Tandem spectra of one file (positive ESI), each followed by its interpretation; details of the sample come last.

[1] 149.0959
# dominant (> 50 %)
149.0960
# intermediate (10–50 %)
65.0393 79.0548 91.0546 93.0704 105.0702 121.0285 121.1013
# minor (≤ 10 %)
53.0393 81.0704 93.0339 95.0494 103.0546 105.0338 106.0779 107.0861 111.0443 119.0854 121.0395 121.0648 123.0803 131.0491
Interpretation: Composition C10H13O+; not identified further. (p = 1.00). Collision energy 27.5.
Peak formulas, by exact mass: 149.0960 C10H13O+ precursor | 123.0803 C8H11O+ (loss of C2H2) | 121.1013 C9H13+ (loss of CO) | 121.0648 C8H9O+ (loss of C2H4) | 119.0854 C9H11+ (loss of CH2O) | 107.0861 C8H11+ (loss of C2H2O) | 105.0702 C8H9+ (loss of C2H4O) | 105.0338 C7H5O+ (loss of C3H8) | 103.0546 C8H7+ (loss of C2H6O) | 95.0494 C6H7O+ (loss of C4H6) | 93.0704 C7H9+ (loss of C3H4O) | 93.0339 C6H5O+ (loss of C4H8) | 91.0546 C7H7+ (loss of C3H6O) | 81.0704 C6H9+ (loss of C4H4O) | 79.0548 C6H7+ (loss of C4H6O) | 65.0393 C5H5+ (loss of C5H8O) | 53.0393 C4H5+ (loss of C6H8O)

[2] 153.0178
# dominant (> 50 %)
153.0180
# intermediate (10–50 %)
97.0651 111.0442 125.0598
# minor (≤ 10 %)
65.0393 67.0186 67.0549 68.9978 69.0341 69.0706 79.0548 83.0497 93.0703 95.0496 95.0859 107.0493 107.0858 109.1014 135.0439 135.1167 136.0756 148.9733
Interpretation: Ion formula probably C7H5O4+. This spectrum alone may not be enough to confirm it. Collision energy 27.5.

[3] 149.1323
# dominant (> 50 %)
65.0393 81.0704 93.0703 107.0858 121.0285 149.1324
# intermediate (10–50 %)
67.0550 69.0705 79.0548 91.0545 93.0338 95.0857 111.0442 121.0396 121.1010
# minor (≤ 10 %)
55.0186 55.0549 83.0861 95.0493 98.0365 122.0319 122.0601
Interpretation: Composition C11H17+; not identified further. (p = 1.00). Collision energy 27.5.
Peak formulas, by exact mass: 149.1324 C11H17+ precursor | 121.1010 C9H13+ (loss of C2H4) | 107.0858 C8H11+ (loss of C3H6) | 95.0857 C7H11+ (loss of C4H6) | 93.0703 C7H9+ (loss of C4H8) | 91.0545 C7H7+ (loss of C4H10) | 83.0861 C6H11+ (loss of C5H6) | 81.0704 C6H9+ (loss of C5H8) | 79.0548 C6H7+ (loss of C5H10) | 69.0705 C5H9+ (loss of C6H8) | 67.0550 C5H7+ (loss of C6H10) | 65.0393 C5H5+ (loss of C6H12) | 55.0549 C4H7+ (loss of C7H10)

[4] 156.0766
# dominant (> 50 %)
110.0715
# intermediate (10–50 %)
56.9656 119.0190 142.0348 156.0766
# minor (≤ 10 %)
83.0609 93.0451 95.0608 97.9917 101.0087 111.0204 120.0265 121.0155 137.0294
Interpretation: Tentatively histidine, NC(Cc1c[nH]cn1)C(=O)O (C6H9N3O2, [M+H]+). Class: Carboxylic acids and derivatives. (p = 0.54). Collision energy 27.5.
Candidates for C6H9N3O2 [M+H]+, with the chance of each: histidine, NC(Cc1c[nH]cn1)C(=O)O (0.54) | [2-amino-2-(1H-imidazol-5-yl)ethyl] formate, NC(COC=O)c1cnc[nH]1 (0.07) | none of these (0.39)
Peak formulas, by exact mass: 156.0766 C6H10N3O2+ precursor | 110.0715 C5H8N3+ (loss of CH2O2) | 95.0608 C5H7N2+ (loss of CH3NO2) | 93.0451 C5H5N2+ (loss of CH5NO2) | 83.0609 C4H7N2+ (loss of C2H3NO2)

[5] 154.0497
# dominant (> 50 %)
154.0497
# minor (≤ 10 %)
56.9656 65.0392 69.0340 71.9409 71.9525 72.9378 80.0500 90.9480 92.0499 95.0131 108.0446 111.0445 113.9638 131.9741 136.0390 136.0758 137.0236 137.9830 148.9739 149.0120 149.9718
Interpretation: Likely formula C7H7NO3 ([M+H]+, ion C7H8NO3+). Collision energy 27.5.

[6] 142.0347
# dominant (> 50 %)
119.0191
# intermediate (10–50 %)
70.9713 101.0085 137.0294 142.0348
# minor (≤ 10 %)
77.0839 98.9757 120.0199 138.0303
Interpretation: Likely magnesium adduct ion: MgC4H8NO3+. (p = 0.95). Collision energy 27.5.

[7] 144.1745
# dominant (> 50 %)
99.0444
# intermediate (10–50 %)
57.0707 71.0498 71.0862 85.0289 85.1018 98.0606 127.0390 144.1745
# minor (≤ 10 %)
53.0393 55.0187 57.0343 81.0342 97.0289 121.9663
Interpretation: Composition C9H22N+; not identified further. Much of the strong signal is not assigned to this ion. Collision energy 27.5.

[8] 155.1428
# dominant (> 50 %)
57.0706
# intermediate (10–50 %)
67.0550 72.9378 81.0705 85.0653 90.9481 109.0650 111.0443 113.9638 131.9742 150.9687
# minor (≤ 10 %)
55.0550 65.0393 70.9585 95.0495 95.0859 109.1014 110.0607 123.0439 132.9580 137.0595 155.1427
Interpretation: Likely formula C10H18O ([M+H]+, ion C10H19O+). Much of the strong signal is not assigned to this ion. Collision energy 27.5.

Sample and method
Study organism: Hypericum longistylum
Instrument: Q Exactive
Data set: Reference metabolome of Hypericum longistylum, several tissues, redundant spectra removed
